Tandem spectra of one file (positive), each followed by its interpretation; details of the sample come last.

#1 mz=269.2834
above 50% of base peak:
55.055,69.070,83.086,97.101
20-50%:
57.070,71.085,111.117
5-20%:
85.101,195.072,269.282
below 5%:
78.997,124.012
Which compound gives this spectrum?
Tentatively the lipid FOH 18:1 (C18H36O, [M+H]+). Confidence 0.58.
Annotated peaks: 55.055 = C4H7+; 57.070 = C4H9+; 69.070 = C5H9+; 71.085 = C5H11+; 83.086 = C6H11+; 85.101 = C6H13+; 97.101 = C7H13+; 111.117 = C8H15+; 269.282 = precursor

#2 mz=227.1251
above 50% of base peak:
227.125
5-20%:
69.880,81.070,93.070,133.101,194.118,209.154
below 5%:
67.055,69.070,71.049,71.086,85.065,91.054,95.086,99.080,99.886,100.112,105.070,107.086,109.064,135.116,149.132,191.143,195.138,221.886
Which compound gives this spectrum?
Fragments with one fitting formula: 99.080 C6H11O+, 85.065 C5H9O+, 71.086 C5H11+, 71.049 C4H7O+, 69.070 C5H9+.

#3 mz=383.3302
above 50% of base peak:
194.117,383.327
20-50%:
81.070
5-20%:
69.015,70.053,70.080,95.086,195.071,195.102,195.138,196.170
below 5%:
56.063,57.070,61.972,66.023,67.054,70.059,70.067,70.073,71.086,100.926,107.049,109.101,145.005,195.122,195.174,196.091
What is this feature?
Fragments with one fitting formula: 95.086 C7H11+, 81.070 C6H9+.

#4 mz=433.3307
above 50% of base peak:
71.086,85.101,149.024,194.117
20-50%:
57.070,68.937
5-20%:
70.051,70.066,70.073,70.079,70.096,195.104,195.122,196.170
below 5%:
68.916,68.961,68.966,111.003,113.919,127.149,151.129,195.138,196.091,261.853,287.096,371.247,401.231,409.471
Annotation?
Best ion formula, uncertain: C27H45O4+. The call may need more than this one scan. Confidence 0.72.
Annotated peaks: 57.070 = C4H9+; 71.086 = C5H11+; 85.101 = C6H13+; 149.024 = C8H5O3+; 195.138 = C12H19O2+

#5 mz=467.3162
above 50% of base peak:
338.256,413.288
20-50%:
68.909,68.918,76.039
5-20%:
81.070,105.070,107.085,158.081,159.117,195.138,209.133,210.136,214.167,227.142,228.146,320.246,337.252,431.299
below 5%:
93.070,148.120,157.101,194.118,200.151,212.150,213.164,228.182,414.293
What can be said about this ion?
Fragments with one fitting formula: 159.117 C12H15+, 158.081 C7H12NO3+, 107.085 C8H11+, 105.070 C8H9+, 81.070 C6H9+, 76.039 C2H6NO2+.

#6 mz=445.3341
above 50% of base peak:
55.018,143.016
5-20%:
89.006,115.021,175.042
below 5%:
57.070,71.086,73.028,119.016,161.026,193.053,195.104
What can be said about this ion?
[M+H]+ of C25H48O4S; probably methyl 3-(3-octadecoxy-3-oxopropyl)sulfanylpropanoate, CCCCCCCCCCCCCCCCCCOC(=O)CCSCCC(=O)OC or a near isomer. Confidence 0.77.
Chance of each structure for C25H48O4S [M+H]+: methyl 3-(3-octadecoxy-3-oxopropyl)sulfanylpropanoate, CCCCCCCCCCCCCCCCCCOC(=O)CCSCCC(=O)OC 0.77; not listed 0.23
Annotated peaks: 55.018 = C3H3O+; 89.006 = C3H5OS+; 115.021 = C5H7OS+; 143.016 = C6H7O2S+; 175.042 = C7H11O3S+

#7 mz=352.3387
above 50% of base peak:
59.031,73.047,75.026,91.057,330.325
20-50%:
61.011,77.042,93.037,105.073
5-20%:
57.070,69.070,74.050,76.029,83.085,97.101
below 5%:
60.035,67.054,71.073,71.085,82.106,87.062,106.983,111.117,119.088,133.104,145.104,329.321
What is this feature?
Fragments with one fitting formula: 97.101 C7H13+, 83.085 C6H11+, 69.070 C5H9+, 57.070 C4H9+.

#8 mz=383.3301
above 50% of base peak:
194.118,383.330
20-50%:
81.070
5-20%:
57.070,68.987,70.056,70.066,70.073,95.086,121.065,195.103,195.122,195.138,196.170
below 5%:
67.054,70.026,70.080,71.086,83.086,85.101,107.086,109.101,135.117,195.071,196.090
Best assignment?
Fragments with one fitting formula: 121.065 C8H9O+, 95.086 C7H11+, 81.070 C6H9+, 57.070 C4H9+.
